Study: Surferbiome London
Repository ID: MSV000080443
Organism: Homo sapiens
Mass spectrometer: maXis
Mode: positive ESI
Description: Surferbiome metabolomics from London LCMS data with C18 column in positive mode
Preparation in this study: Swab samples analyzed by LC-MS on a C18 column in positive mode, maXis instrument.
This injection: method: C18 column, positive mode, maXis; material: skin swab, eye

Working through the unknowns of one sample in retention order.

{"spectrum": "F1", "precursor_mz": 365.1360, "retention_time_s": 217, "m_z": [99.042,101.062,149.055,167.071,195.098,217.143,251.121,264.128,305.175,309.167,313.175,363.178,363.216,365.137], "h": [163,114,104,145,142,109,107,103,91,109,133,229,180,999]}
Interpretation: Tentative composition C20H22NaO5+. A better scan would help confirm this.

{"spectrum": "F2", "precursor_mz": 155.1064, "retention_time_s": 217, "m_z": [85.026,93.068,95.084,96.086,99.079,101.057,109.100,110.104,113.059,119.084,120.086,127.109,137.095,155.106], "h": [62,74,329,72,88,61,235,24,39,105,27,66,234,999], "ann": ["","","C7H11+ loss of C2H4O2","","","","C8H13+ loss of CH2O2","","C6H9O2+ loss of C3H6","","","","C9H13O+ loss of H2O","C9H15O2+ (precursor)"]}
Interpretation: Ion C9H15O2+, likely [M+H]+ of C9H14O2; structure open. Likely class: Lactones. A better scan would help confirm this.
Structure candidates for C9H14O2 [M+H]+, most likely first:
- Octahydrocoumarin, trans-(-)-, O=C1CCC2CCCCC2O1 (0.30)
- 5-pent-1-enyloxolan-2-one, CCCC=CC1CCC(=O)O1 (0.16)
- 5-(3-methylbut-1-enyl)oxolan-2-one, CC(C)C=CC1CCC(=O)O1 (0.04)
- 5-(2,2-dimethylcyclopropyl)oxolan-2-one, CC1(C)CC1C1CCC(=O)O1 (0.03)
- not listed (0.47)

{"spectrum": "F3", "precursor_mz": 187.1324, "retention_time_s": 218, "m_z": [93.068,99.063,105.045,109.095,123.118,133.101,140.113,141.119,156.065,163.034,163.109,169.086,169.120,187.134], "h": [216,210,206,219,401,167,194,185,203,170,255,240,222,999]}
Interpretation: Losses from the precursor: 3 H2O to 133.101.

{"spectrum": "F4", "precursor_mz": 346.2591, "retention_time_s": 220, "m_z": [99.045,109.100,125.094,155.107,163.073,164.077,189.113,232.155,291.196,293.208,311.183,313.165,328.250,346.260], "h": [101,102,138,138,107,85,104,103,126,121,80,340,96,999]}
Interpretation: Tentative composition C18H36NO5+. A better scan would help confirm this.

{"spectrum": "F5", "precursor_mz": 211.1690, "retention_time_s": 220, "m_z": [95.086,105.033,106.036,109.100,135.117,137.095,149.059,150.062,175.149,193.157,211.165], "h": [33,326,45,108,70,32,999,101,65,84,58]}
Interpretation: Composition C13H23O2+; not identified further. A better scan would help confirm this. Some main peaks are unassigned, so the spectrum may be mixed.

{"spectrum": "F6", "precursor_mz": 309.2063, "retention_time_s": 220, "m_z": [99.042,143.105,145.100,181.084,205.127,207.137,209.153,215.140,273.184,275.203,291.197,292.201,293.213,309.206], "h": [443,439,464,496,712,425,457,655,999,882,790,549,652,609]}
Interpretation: Composition C18H29O4+; not identified further.

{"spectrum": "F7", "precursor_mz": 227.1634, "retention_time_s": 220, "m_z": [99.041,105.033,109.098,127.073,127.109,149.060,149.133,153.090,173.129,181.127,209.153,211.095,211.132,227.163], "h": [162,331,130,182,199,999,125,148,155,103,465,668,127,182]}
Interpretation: Tentative composition C13H23O3+. A better scan would help confirm this. Some main peaks are unassigned, so the spectrum may be mixed.

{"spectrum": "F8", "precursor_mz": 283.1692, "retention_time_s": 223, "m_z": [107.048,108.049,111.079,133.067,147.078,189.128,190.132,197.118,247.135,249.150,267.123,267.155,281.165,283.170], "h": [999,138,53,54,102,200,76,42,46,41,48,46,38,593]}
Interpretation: Ranked ion formulas (unconfirmed): C19H23O2+, score 0.20.

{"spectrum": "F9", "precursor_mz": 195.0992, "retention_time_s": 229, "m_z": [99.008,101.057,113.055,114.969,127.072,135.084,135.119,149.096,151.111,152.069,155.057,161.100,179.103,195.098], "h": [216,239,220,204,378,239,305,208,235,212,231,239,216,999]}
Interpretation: Composition C9H16NaO3+; not identified further. Another ion of the same compound would help confirm this.

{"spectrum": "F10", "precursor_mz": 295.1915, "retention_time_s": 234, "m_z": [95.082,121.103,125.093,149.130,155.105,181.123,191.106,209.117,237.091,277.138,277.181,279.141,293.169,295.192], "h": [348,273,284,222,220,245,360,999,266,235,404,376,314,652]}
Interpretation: Losses from the precursor: H2O to 277.181.

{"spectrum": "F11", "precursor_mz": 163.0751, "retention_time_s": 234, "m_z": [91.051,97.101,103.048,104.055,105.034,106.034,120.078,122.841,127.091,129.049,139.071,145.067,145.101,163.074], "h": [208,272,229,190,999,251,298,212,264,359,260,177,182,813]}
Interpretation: Ion C10H11O2+, likely [M+H]+ of C10H10O2; structure open.

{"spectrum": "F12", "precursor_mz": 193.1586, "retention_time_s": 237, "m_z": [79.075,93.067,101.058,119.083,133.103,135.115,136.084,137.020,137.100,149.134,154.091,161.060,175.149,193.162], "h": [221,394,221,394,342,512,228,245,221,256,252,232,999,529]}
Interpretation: Not annotated.

{"spectrum": "F13", "precursor_mz": 239.1278, "retention_time_s": 242, "m_z": [105.032,149.058,163.075,164.077,217.091,239.126], "h": [264,38,999,120,31,46], "ann": ["C7H5O+","","C10H11O2+ loss of C3H8O2","","","C13H19O4+ (precursor)"]}
Interpretation: Ion C13H19O4+, likely [M+H]+ of C13H18O4; structure open. Likely class: Benzene and substituted derivatives. A better scan would help confirm this.
Structure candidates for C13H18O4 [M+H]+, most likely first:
- 1-(2-hydroxypropoxy)propan-2-yl benzoate, CC(O)COCC(C)OC(=O)c1ccccc1 (0.30)
- 3-(3-hydroxypropoxy)propyl benzoate, O=C(OCCCOCCCO)c1ccccc1 (0.11)
- 2-(2-hydroxypropoxy)propyl benzoate, CC(O)COC(C)COC(=O)c1ccccc1 (0.05)
- 1-(1-hydroxypropan-2-yloxy)propan-2-yl benzoate, CC(CO)OCC(C)OC(=O)c1ccccc1 (0.05)
- 2-(1-hydroxypropan-2-yloxy)propyl benzoate, CC(CO)OC(C)COC(=O)c1ccccc1 (0.03)
- not listed (0.46)

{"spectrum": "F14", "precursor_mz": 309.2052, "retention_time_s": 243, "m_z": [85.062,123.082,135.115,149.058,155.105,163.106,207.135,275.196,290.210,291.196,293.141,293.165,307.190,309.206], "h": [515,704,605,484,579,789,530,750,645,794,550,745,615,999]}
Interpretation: Tentative composition C18H29O4+. A better scan would help confirm this. Some main peaks are unassigned, so the spectrum may be mixed.

{"spectrum": "F15", "precursor_mz": 575.2255, "retention_time_s": 247, "m_z": [261.110,262.115,263.115,278.190,279.195,335.181,336.213,337.106,338.109,365.139,537.332,573.302], "h": [460,62,31,124,46,69,47,999,219,60,31,54], "ann": ["","","","","","C17H28NaO5+","","C20H17O5+","","C22H21O5+","",""]}
Interpretation: Tentative composition C31H36NaO9+.

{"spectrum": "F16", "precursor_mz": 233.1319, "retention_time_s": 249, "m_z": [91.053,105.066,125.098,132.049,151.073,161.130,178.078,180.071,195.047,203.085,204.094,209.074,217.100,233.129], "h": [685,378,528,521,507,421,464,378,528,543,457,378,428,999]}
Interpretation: Tentative composition C18H17+. This spectrum alone may not be enough to confirm it.

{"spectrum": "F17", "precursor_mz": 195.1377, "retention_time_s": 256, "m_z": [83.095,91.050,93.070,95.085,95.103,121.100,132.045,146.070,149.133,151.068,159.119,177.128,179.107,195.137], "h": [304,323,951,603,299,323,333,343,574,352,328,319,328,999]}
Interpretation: Composition C12H19O2+; not identified further.

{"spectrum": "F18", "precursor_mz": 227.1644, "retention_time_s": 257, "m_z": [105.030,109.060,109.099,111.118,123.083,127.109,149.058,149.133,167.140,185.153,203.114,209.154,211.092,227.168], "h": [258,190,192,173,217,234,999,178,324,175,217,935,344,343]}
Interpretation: Tentative composition C13H23O3+. Some main peaks are unassigned, so the spectrum may be mixed.

{"spectrum": "F19", "precursor_mz": 422.2744, "retention_time_s": 257, "m_z": [107.083,109.101,125.096,171.101,189.110,199.134,217.146,227.127,245.139,263.143,369.227,387.238,388.242,389.243], "h": [67,64,115,214,223,91,148,205,357,62,182,999,317,68], "ann": ["","C8H13+","C8H13O+","C9H15O3+","C9H17O4+","","C14H19NO+•","C12H19O4+","C12H21O5+","","C20H33O6+ loss of 2 H2O + NH3","C20H35O7+ loss of H2O + NH3","",""]}
Interpretation: Tentative composition C20H40NO8+.

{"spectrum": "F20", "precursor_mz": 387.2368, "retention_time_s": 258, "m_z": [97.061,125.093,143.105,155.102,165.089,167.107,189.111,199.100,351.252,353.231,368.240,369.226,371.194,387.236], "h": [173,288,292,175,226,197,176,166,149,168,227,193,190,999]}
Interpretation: Tentative composition C20H35O7+. A better scan would help confirm this. Some main peaks are unassigned, so the spectrum may be mixed.

{"spectrum": "F21", "precursor_mz": 332.1493, "retention_time_s": 258, "m_z": [105.031,109.101,143.108,149.059,150.061,227.134,250.117,315.128,315.177], "h": [102,63,34,999,73,35,30,58,31], "ann": ["","C8H13+","","C9H9O2+","","","","",""]}
Interpretation: Composition C18H22NO5+; not identified further. A better scan would help confirm this.

{"spectrum": "F22", "precursor_mz": 256.1538, "retention_time_s": 258, "m_z": [95.084,99.081,105.032,117.090,141.091,163.075,164.077,167.071,221.114,237.152,239.127,239.169,240.131,241.139], "h": [38,40,189,196,44,999,197,36,37,63,481,38,124,38], "ann": ["","","","C6H13O2+","","C10H11O2+ loss of C3H11NO2","","","","","C13H19O4+ loss of NH3","","",""]}
Interpretation: Tentative composition C13H22NO4+. A better scan would help confirm this.

{"spectrum": "F23", "precursor_mz": 343.1534, "retention_time_s": 260, "m_z": [97.064,105.032,123.081,125.096,149.058,163.074,164.078,183.095,223.136,267.160,291.189,309.208,325.200,327.213], "h": [163,168,261,106,150,999,177,91,98,98,119,109,135,116], "ann": ["C6H9O+","","C8H11O+","C8H13O+","C9H9O2+","C10H11O2+","","","","","","","",""]}
Interpretation: Tentatively Di(propylene glycol) dibenzoate, CC(COCC(C)OC(=O)c1ccccc1)OC(=O)c1ccccc1 or a related isomer (C20H22O5, [M+H]+).
Structure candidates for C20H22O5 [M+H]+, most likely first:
- Di(propylene glycol) dibenzoate, CC(COCC(C)OC(=O)c1ccccc1)OC(=O)c1ccccc1 (0.43)
- 2-(2-benzoyloxypropoxy)propyl benzoate, CC(COC(=O)c1ccccc1)OCC(C)OC(=O)c1ccccc1 (0.03)
- not listed (0.54)

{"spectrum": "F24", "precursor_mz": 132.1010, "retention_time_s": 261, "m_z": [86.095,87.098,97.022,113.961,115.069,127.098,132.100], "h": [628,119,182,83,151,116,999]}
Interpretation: Losses from the precursor: CH2O2 to 86.095. Small ions: 86.095 C5H12N+.

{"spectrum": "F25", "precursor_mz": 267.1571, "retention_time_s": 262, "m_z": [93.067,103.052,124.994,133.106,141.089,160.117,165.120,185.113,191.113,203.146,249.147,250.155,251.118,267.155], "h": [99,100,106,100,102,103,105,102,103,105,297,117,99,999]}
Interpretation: Unassigned.

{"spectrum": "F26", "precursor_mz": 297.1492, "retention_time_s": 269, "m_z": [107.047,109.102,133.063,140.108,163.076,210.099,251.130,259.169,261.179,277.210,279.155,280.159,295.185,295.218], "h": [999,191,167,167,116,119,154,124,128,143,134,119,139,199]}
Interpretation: Composition C19H21O3+; not identified further. A better scan would help confirm this. Some main peaks are unassigned, so the spectrum may be mixed.

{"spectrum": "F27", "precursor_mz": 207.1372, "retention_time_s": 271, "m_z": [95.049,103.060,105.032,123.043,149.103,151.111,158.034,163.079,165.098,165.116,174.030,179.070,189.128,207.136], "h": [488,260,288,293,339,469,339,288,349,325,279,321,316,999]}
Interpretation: Tentative composition C13H19O2+.

{"spectrum": "F28", "precursor_mz": 329.2315, "retention_time_s": 271, "m_z": [125.095,139.111,147.116,149.059,155.109,157.122,189.112,193.121,211.132,275.199,293.210,295.221,309.201,311.218], "h": [165,130,132,999,148,192,126,290,616,257,359,208,134,178], "ann": ["","C9H15O+","C11H15+","C9H9O2+","","C9H17O2+","C9H17O4+","","C12H19O3+","C18H27O2+ loss of 3 H2O","C18H29O3+ loss of 2 H2O","","",""]}
Interpretation: Tentative composition C18H33O5+.

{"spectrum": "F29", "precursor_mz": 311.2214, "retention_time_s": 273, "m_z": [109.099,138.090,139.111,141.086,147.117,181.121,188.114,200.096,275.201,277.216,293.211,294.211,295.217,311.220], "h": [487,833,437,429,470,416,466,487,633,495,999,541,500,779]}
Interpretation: Composition C18H31O4+; not identified further. Some main peaks are unassigned, so the spectrum may be mixed.
